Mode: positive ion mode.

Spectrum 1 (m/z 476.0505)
398.093:5 397.095:17 396.093:98[C13H19N5NaO6S+ (loss of SO3)] 379.070:5[C12H19N4O6S2+ (loss of CNNaO3)] 378.081:4[C13H17N5NaO5S+ (loss of H2O4S)] 355.049:5 354.056:11 353.052:92 353.008:6 336.079:7 335.076:29 311.058:5 310.057:43 296.029:13 292.048:21 278.038:8 277.036:33 269.008:5 268.014:13 267.015:100 266.969:4 266.007:8 249.040:27 233.044:10 147.992:20 126.010:10[C4H4N3S+] 125.042:4
-> Ion formula probably C13H19N5NaO9S2+. Confidence 0.63. Observed at 34 s.
Structure candidates for C13H19N5O9S2 [M+Na]+, most likely first: SQ 26, CC(NS(=O)(=O)O)C(NC(=O)C(=NOC(C)(C)C(=O)O)c1csc(N)n1)C(=O)O (48%) | other (52%)

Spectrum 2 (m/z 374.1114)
270.066:15 256.056:9 255.053:100[C9H11N4O3S+] 253.041:10 227.057:7 211.065:25[C4H11N4O6+] 209.048:10 195.031:4 194.035:12 183.034:4 182.036:6[C7H8N3OS+] 181.051:7 166.041:16[C7H8N3S+] 154.043:17[C6H8N3S+] 144.018:4 126.010:18[C4H4N3S+] 99.054:5[C4H7N2O+]
-> [M+H]+ of C13H19N5O6S; best candidate, uncertain: CC(N)C(NC(=O)C(=NOC(C)(C)C(=O)O)c1csc(N)n1)C(=O)O. Confidence 0.65. Observed at 36 s.
Structure candidates for C13H19N5O6S [M+H]+, most likely first: CC(N)C(NC(=O)C(=NOC(C)(C)C(=O)O)c1csc(N)n1)C(=O)O (65%) | other (35%)

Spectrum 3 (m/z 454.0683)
356.101:7[C13H18N5O5S+ (loss of H2O4S)] 270.064:11 256.056:11 255.053:100 211.063:9 126.010:5
-> Ion formula probably C13H20N5O9S2+. Confidence 0.61. Observed at 43 s.
Structure candidates for C13H19N5O9S2 [M+H]+, most likely first: SQ 26, CC(NS(=O)(=O)O)C(NC(=O)C(=NOC(C)(C)C(=O)O)c1csc(N)n1)C(=O)O (49%) | other (51%)

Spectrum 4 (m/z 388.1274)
284.080:17[C10H14N5O3S+] 270.072:12 269.069:100[C10H13N4O3S+] 267.053:8[C10H11N4O3S+] 241.074:26 225.097:5[C9H13N4O3+] 209.048:6[C8H9N4OS+] 198.033:13[C7H8N3O2S+] 195.034:5 182.035:10 181.053:13[C7H9N4S+] 166.007:4 154.041:20[C6H8N3S+] 126.010:5[C4H4N3S+]
-> Likely formula C14H21N5O6S ([M+H]+, ion C14H22N5O6S+). Confidence 0.79. Observed at 131 s.

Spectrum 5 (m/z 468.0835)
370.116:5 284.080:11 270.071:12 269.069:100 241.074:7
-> No confident match or formula. Observed at 131 s.

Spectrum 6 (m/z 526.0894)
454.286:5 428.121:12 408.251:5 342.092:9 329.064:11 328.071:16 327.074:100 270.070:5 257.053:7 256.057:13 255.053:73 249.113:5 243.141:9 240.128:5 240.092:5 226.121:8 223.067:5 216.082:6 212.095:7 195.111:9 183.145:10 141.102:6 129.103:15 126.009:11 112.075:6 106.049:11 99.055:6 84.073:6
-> Low-mass fragments fit 141.102 C7H13N2O+, 106.049 C3H8NO3+, 99.055 C4H7N2O+. Observed at 164 s.

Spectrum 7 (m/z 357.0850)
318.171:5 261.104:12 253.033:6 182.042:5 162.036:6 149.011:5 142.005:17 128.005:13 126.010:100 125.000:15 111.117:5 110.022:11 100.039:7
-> Low-mass fragments fit 100.039 C4H6NO2+. Tentative formulas, best first: C13H17N4O6S+ 0.21. Observed at 174 s.

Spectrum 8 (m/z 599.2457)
599.246:82[C30H40NaO11+ precursor] 540.227:4 539.224:17 425.228:13 424.215:26 423.212:100 415.175:8 407.217:11 397.170:10[C16H29O11+] 365.208:17 364.195:12 363.192:58 347.198:9 326.220:5 325.214:10[C22H29O2+] 308.211:4 307.204:13[C22H27O+] 281.185:6 265.193:6 264.186:11 199.021:10
-> Likely formula C30H40O11 ([M+Na]+, ion C30H40NaO11+). Another ion of the same compound would help confirm this. Confidence 0.82. Observed at 278 s.

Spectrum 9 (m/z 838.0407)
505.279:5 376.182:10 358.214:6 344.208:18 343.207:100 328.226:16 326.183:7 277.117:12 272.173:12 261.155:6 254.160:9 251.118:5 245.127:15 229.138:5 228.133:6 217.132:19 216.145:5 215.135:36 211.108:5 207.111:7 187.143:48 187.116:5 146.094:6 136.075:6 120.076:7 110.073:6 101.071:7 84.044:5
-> Low-mass fragments fit 136.075 C8H10NO+, 101.071 C4H9N2O+. Observed at 292 s.

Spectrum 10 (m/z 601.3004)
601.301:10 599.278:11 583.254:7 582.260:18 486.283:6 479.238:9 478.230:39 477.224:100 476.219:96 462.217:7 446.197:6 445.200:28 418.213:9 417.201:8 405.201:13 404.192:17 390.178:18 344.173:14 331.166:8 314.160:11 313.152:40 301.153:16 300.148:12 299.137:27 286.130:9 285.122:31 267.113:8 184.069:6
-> Tentative formulas, best first: C34H41N4O6+ 0.09. Observed at 306 s.

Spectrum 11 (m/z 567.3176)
314.258:22 313.251:100[C22H33O+] 296.245:10 295.242:38[C22H31+] 271.239:41[C20H31+] 269.226:20[C20H29+] 225.160:5 217.158:6[C15H21O+] 213.160:8 205.153:8 203.144:17 201.157:5 191.137:7 189.121:5 187.144:8 177.123:6 175.146:5[C13H19+] 173.128:8 165.126:6[C11H17O+] 163.110:8[C11H15O+] 161.131:20[C12H17+] 159.111:7 151.112:7[C10H15O+] 149.131:8[C11H17+] 147.116:11[C11H15+] 133.099:6[C10H13+] 119.084:9[C9H11+] 111.077:7
-> Ion formula probably C30H47O10+. Confidence 0.52. Observed at 320 s.

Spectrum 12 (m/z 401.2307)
323.201:23 298.193:31 282.194:25 281.187:79[C20H25O+] 280.181:100 279.172:20[C20H23O+] 267.170:15[C19H23O+] 266.162:16 265.157:79[C19H21O+] 263.178:16[C20H23+] 252.190:15 239.143:17 237.161:19[C18H21+] 225.161:15[C17H21+] 224.158:17 223.146:17[C17H19+] 222.139:25 221.133:15 212.150:18 211.148:46[C16H19+] 209.135:17 198.138:17 185.096:32 183.117:18 173.093:17[C12H13O+] 169.099:24[C13H13+] 157.101:16 135.081:15
-> Likely formula C24H32O5 ([M+H]+, ion C24H33O5+). Likely class: Steroids and steroid derivatives. Confidence 0.89. Observed at 325 s.
Structure candidates for C24H32O5 [M+H]+, most likely first: CC(=O)OC1(C(C)=O)CCC2C3C=C(CO)C4=CC(=O)CCC4(C)C3CCC21C (30%) | CC(=O)OC1(C(C)=O)CCC2C3C=C(C)C4=CC(=O)C(O)CC4(C)C3CCC21C (25%) | other (45%)

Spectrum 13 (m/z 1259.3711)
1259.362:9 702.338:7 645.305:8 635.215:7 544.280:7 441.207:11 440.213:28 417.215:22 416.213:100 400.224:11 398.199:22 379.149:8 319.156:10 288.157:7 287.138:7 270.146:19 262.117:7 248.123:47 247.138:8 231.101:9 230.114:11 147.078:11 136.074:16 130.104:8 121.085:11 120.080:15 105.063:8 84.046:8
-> Low-mass fragments fit 121.085 C5H13O3+, 120.080 C8H10N+. Observed at 338 s.

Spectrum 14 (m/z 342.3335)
284.263:30 283.261:100[C18H35O2+ (loss of C3H9N)] 135.118:11
-> Ion formula probably C21H44NO2+. Confidence 0.67. Observed at 418 s.

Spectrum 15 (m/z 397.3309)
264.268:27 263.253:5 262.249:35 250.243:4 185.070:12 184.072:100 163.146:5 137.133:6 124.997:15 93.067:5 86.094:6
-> Tentative formulas, best first: C25H41N4+ 0.19. Observed at 552 s.

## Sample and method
Organism or sample type: Homo sapiens
Mass spectrometer: maXis
Material: plasma
Data set: S aureus infection biomarkers
